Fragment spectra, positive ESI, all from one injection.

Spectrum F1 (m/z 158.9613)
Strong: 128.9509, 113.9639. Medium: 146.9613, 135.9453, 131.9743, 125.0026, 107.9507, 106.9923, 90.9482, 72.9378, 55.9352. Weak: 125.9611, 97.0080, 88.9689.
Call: Reads as inorganic or metal-containing ion. Observed at 1.8 min.

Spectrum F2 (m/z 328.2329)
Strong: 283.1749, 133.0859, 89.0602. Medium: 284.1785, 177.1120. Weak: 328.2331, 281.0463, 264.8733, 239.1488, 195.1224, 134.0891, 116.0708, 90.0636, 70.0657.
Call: [M+NH4]+ of C14H30O7; best candidate, uncertain: CCOCCOCCOCCOCCOCCOCCO. Likely class: Organooxygen compounds. Observed at 1.9 min.
Chance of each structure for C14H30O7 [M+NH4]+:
CCOCCOCCOCCOCCOCCOCCO 61%
not listed 39%
Fragment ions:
328.2331 C14H34NO7+ precursor
283.1749 C12H27O7+
239.1488 C10H23O6+
195.1224 C8H19O5+
177.1120 C8H17O4+
133.0859 C6H13O3+
89.0602 C4H9O2+

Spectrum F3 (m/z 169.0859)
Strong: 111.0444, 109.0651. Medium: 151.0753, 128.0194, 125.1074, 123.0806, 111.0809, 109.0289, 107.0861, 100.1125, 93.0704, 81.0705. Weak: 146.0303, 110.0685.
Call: Ion C9H13O3+, likely [M+H]+ of C9H12O3; structure open. Observed at 1.9 min.
Fragment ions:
151.0753 C9H11O2+
123.0806 C8H11O+
111.0809 C7H11O+
111.0444 C6H7O2+
109.0651 C7H9O+
109.0289 C6H5O2+
107.0861 C8H11+
93.0704 C7H9+
81.0705 C6H9+

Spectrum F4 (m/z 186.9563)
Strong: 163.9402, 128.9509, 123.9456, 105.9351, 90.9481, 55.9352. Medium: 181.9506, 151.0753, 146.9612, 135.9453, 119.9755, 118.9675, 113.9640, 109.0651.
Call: Reads as inorganic or metal-containing ion. Observed at 1.9 min.

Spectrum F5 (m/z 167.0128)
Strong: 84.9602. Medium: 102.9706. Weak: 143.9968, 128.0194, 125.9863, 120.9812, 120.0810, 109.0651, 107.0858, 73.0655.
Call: Reads as calcium adduct ion (CaC5H7N2O2+). Observed at 1.9 min.

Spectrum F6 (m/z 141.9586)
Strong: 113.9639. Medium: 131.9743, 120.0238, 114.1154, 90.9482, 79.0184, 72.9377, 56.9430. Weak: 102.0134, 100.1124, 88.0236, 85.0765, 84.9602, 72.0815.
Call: Reads as inorganic or metal-containing ion. Observed at 1.9 min.

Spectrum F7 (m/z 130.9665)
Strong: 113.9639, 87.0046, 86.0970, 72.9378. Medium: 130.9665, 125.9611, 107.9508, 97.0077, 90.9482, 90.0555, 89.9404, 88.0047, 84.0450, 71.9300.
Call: Reads as iron adduct ion (FeC2H5NO2+). Observed at 2.0 min.

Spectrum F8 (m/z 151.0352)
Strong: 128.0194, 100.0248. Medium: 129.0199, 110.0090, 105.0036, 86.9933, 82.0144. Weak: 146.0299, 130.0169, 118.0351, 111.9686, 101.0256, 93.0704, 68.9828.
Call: Reads as magnesium adduct ion (MgC5H7N2O2+). Observed at 2.0 min.

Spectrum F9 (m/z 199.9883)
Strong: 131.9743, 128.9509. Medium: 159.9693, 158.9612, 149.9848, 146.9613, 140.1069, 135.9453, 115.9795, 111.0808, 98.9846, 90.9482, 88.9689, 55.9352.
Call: Reads as inorganic or metal-containing ion. Observed at 2.0 min.

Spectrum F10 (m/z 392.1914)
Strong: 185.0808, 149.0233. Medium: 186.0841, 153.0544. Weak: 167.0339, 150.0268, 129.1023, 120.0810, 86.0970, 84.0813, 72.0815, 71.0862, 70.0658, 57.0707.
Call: Ion C17H30NO9+, likely [M+NH4]+ of C17H26O9; structure open. Observed at 2.1 min.
Fragment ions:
185.0808 C9H13O4+
167.0339 C8H7O4+
153.0544 C8H9O3+
149.0233 C8H5O3+
71.0862 C5H11+
57.0707 C4H9+

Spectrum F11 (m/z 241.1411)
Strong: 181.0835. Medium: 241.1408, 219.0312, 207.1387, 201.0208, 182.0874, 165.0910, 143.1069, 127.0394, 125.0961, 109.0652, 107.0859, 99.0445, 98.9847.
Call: Best ion formula, uncertain: C11H22NaO4+. A better scan would help confirm this. Observed at 2.1 min.
Fragment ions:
241.1408 C11H22NaO4+ precursor
181.0835 C8H14NaO3+
143.1069 C8H15O2+
125.0961 C8H13O+
109.0652 C7H9O+
107.0859 C8H11+
99.0445 C5H7O2+

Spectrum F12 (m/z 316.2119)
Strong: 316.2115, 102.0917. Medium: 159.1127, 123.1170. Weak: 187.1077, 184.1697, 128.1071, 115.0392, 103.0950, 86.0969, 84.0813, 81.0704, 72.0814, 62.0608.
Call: Best ion formula, uncertain: C16H30NO5+. A better scan would help confirm this. Observed at 2.1 min.
Fragment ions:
316.2115 C16H30NO5+ precursor
123.1170 C9H15+
115.0392 C5H7O3+
102.0917 C5H12NO+
84.0813 C5H10N+
81.0704 C6H9+
72.0814 C4H10N+
62.0608 C2H8NO+

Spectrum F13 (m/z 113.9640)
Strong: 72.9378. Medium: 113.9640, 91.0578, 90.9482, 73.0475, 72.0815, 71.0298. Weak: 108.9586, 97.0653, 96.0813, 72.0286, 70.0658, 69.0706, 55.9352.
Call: Reads as iron adduct ion (FeC2H4NO+). Observed at 2.1 min.

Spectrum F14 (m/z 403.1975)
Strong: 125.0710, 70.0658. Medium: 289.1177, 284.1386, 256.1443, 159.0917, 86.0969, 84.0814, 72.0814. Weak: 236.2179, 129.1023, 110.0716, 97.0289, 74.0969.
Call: Likely CC(O)C(NC(=O)C(Cc1c[nH]c2ccccc12)NC(=O)C1CCCN1)C(=O)O or a close isomer (C20H26N4O5, [M+H]+). Likely class: Carboxylic acids and derivatives. Observed at 2.1 min.
Chance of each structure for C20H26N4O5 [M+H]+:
CC(O)C(NC(=O)C(Cc1c[nH]c2ccccc12)NC(=O)C1CCCN1)C(=O)O 73%
not listed 27%
Fragment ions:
256.1443 C15H18N3O+
159.0917 C10H11N2+
129.1023 C6H13N2O+
125.0710 C6H9N2O+
110.0716 C5H8N3+
97.0289 C5H5O2+
86.0969 C5H12N+
84.0814 C5H10N+
74.0969 C4H12N+
72.0814 C4H10N+
70.0658 C4H8N+

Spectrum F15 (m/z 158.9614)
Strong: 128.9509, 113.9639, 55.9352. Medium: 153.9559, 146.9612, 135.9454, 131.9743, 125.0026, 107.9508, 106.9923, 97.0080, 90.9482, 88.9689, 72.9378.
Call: Reads as inorganic or metal-containing ion. Observed at 2.1 min.

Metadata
Organism: Homo sapiens
Acquired on: Q Exactive
Study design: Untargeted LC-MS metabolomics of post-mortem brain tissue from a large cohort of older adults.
This injection: material: brain tissue
Project: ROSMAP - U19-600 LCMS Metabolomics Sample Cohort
